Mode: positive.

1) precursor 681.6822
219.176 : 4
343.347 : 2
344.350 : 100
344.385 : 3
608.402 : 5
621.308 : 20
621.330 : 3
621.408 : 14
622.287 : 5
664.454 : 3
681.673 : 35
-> Tentative formulas, best first: C43H89N2O3+ (32% of fragment height). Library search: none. tR 275 s.

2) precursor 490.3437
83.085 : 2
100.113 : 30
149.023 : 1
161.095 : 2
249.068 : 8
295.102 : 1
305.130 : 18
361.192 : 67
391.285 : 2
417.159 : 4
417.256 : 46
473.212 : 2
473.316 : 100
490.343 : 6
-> Best ion formula, uncertain: C29H49NO3P+. (p = 0.64). tR 281 s.
Ranked candidates for C29H45O3P [M+NH4]+: bis(2,4-ditert-butylphenyl) methyl phosphite, COP(Oc1ccc(C(C)(C)C)cc1C(C)(C)C)Oc1ccc(C(C)(C)C)cc1C(C)(C)C 0.30 | CC(C)(C)c1ccc(OP(C)(=O)Oc2ccc(C(C)(C)C)cc2C(C)(C)C)c(C(C)(C)C)c1 0.11 | none of these 0.59
Assigned peaks: 490.343 precursor | 473.316 C29H46O3P+ (NH3 lost) | 417.256 C25H38O3P+ (C4H11N lost) | 361.192 C21H30O3P+ | 305.130 C17H22O3P+ | 249.068 C13H14O3P+

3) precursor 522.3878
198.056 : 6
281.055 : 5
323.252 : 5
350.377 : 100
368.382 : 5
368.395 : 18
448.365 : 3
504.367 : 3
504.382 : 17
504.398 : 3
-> A weak lead: LPE O-22:1, C27H56NO6P, [M+H]+. A better scan would help confirm this. (p = 0.65). tR 284 s.
Assigned peaks: 504.382 C27H55NO5P+ (H2O lost) | 350.377 C24H48N+

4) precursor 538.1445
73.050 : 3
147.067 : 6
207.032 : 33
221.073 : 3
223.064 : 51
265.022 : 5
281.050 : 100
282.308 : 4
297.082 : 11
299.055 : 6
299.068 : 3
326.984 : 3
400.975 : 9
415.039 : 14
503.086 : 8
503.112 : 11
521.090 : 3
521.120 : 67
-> Reads as siloxane background ion. (p = 0.95). tR 284 s.

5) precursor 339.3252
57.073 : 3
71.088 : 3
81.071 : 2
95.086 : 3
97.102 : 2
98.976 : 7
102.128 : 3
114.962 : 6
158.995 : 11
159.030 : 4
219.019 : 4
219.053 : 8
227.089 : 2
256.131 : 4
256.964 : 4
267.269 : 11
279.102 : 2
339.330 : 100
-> Low-mass fragments fit 102.128 C6H16N+, 97.102 C7H13+, 95.086 C7H11+. Formula: undetermined. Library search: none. tR 298 s.

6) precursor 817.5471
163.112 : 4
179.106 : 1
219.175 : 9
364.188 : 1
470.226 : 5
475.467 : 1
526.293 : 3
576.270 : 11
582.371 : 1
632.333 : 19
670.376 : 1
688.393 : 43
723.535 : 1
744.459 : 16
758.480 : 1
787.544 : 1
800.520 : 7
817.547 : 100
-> Neutral losses: NH3 to 800.520. Low-mass fragments fit 163.112 C11H15O+. Formula: undetermined. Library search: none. tR 310 s.

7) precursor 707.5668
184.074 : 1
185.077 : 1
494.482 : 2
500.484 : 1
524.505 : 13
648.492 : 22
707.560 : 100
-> Neutral losses: C3H9N to 648.492. Tentative formulas, best first: C38H80N2O7P+ (100% of fragment height). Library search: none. tR 317 s.

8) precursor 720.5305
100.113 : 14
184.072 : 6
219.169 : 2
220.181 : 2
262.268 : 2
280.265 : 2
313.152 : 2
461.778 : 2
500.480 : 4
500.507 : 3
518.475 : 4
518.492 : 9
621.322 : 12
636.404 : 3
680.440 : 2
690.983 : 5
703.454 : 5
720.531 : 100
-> Low-mass fragments fit 100.113 C6H14N+. Formula: undetermined. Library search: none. tR 317 s.

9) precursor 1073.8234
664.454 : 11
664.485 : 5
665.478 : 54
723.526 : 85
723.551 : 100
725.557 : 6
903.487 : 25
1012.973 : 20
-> Best ion formula, uncertain: C63H114N2O9P+. (p = 0.59). tR 318 s.
Assigned peaks: 664.454 C34H67NO9P+

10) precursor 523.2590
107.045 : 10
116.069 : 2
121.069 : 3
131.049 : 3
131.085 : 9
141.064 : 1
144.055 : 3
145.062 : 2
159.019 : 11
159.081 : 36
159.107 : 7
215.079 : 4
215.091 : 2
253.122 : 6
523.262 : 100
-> Low-mass fragments fit 144.055 C8H6N3+, 131.085 C10H11+. Formula: undetermined. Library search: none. tR 324 s.

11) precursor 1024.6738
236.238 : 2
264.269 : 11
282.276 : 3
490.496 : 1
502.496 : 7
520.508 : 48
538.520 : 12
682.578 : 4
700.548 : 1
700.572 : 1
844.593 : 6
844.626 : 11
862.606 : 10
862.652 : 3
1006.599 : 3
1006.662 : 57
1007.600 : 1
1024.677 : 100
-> [M+H]+ of C52H97NO18; a weak lead is iGb3Cer d18:1/16:0, CCCCCCCCCCCCCC=CC(O)C(COC1OC(CO)C(OC2OC(CO)C(O)C(OC3OC(CO)C(O)C(O)C3O)C2O)C(O)C1O)NC(=O)CCCCCCCCCCCCCCC or something close to it. (p = 0.53). tR 341 s.
Ranked candidates for C52H97NO18 [M+H]+: CCCCCCCCCCCCCC=CC(O)C(COC1OC(CO)C(OC2OC(CO)C(OC3OC(CO)C(O)C(O)C3O)C(O)C2O)C(O)C1O)NC(=O)CCCCCCCCCCCCCCC 0.27 | iGb3Cer d18:1/16:0, CCCCCCCCCCCCCC=CC(O)C(COC1OC(CO)C(OC2OC(CO)C(O)C(OC3OC(CO)C(O)C(O)C3O)C2O)C(O)C1O)NC(=O)CCCCCCCCCCCCCCC 0.07 | CCCCCCCCCCCCCC=CC(O)C(COC1OC(COC2OC(COC3OC(CO)C(O)C(O)C3O)C(O)C(O)C2O)C(O)C(O)C1O)NC(=O)CCCCCCCCCCCCCCC 0.04 | none of these 0.62
Assigned peaks: 1024.677 precursor | 1006.662 C52H96NO17+ (H2O lost) | 844.626 C50H86NO9+ | 502.496 C34H64NO+ | 264.269 C18H34N+

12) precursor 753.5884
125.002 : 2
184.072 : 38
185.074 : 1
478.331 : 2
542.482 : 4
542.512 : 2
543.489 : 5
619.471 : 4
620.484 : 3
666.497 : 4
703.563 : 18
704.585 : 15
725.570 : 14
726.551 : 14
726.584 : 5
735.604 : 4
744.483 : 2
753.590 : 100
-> Tentative formulas, best first: C43H82N2O6P+ (72% of fragment height). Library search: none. tR 345 s.

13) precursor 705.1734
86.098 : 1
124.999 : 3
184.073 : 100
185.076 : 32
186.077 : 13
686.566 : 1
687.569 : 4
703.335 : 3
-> Tentative formulas, best first: C29H34N2NaO17+ (78% of fragment height). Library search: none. tR 347 s.

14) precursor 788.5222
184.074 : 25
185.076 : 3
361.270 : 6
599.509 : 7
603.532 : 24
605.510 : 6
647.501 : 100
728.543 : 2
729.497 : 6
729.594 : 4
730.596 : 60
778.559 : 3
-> Best ion formula, uncertain: C45H75NO8P+. tR 355 s.

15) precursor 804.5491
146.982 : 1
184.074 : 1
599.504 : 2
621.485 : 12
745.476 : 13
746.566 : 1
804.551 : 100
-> C44H80NNaO8P+; most likely C44H80NO8P as [M+Na]+. No structure assigned. (p = 0.74). tR 356 s.
Assigned peaks: 804.551 precursor | 745.476 C41H71NaO8P+ (C3H9N lost) | 146.982 C2H5NaO4P+

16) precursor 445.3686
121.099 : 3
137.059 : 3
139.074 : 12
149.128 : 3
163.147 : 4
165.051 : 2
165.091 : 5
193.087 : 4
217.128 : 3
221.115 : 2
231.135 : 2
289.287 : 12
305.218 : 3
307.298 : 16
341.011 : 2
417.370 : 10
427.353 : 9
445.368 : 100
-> Tentative formulas, best first: C29H49O3+ (51% of fragment height). Under C29H49O3+: fragment formulas: 417.370 C28H49O2+, 307.298 C21H39O+, 289.287 C21H37+, 193.087 C11H13O3+, 165.091 C10H13O2+, 139.074 C8H11O2+, 137.059 C8H9O2+. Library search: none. tR 357 s.

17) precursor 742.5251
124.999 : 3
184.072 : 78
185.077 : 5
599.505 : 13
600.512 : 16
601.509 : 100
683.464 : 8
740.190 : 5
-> Composition C41H75NO8P+; not identified further. The selected precursor is its M+2 isotope peak. (p = 0.90). tR 362 s.

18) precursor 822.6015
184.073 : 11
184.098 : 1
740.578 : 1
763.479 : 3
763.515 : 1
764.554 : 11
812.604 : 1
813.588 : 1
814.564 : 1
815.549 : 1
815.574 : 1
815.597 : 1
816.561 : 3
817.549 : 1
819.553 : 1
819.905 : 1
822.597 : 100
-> Best ion formula, uncertain: C47H85NO8P+. A better scan would help confirm this. (p = 0.78). tR 364 s.
Assigned peaks: 822.597 precursor | 764.554 C44H79NO7P+ (C3H6O lost) | 184.098 C9H14NO3+ | 184.073 C5H15NO4P+

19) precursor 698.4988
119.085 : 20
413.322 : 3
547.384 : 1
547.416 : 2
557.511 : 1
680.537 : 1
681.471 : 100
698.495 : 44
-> Best ion formula, uncertain: C42H68NO7+. (p = 0.58). tR 371 s.
Ranked candidates for C42H64O7 [M+NH4]+: CCCCCCCCCCCCCCCCCC(=O)OCC(O)C1OC(c2ccc(C)c(C)c2)OC2COC(c3ccc(C)c(C)c3)OC21 0.14 | none of these 0.86
Assigned peaks: 698.495 precursor | 681.471 C42H65O7+ (NH3 lost) | 119.085 C9H11+

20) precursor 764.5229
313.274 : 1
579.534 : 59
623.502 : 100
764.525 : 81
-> Composition C43H75NO8P+; not identified further. A better scan would help confirm this. (p = 0.94). tR 376 s.
Assigned peaks: 764.525 precursor | 623.502 C41H67O4+ | 579.534 C37H71O4+

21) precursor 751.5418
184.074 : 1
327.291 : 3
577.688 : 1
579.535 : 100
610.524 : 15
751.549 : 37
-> Best ion formula, uncertain: C40H80O10P+. tR 386 s.
Assigned peaks: 751.549 precursor | 579.535 C37H71O4+

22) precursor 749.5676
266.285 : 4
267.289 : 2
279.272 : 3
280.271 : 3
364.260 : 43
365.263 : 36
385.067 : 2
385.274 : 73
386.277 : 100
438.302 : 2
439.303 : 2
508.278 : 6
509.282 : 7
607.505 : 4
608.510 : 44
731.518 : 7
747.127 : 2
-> Tentative formulas, best first: C43H77N2O8+ (83% of fragment height). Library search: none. tR 393 s.

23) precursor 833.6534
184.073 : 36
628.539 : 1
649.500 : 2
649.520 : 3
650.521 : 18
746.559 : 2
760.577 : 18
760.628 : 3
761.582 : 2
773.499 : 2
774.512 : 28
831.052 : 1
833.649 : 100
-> A weak lead: SM 44:6;O2, C49H89N2O6P, [M+H]+. (p = 0.58). tR 397 s.
Assigned peaks: 833.649 precursor | 760.577 C46H81O6P+• | 184.073 C5H15NO4P+

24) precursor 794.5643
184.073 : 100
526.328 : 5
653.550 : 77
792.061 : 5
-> Best ion formula, uncertain: C45H81NO8P+. Likely class: Glycerophospholipids. (p = 0.89). tR 421 s.
Assigned peaks: 653.550 C43H73O4+ | 526.328 C28H49NO6P+ | 184.073 C5H15NO4P+

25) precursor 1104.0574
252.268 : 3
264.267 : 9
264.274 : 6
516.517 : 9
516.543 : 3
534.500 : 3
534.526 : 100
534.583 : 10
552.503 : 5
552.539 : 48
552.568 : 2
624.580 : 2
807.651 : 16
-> Best ion formula, uncertain: C70H139N2O6+. Much of the strong signal is not assigned to this ion. tR 432 s.

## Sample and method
Organism listed for the study: Homo sapiens
Dataset: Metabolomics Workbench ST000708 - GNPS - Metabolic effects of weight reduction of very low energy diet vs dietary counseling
Tags: Metabolomics Workbench, ST000708, MS analysis
Accession: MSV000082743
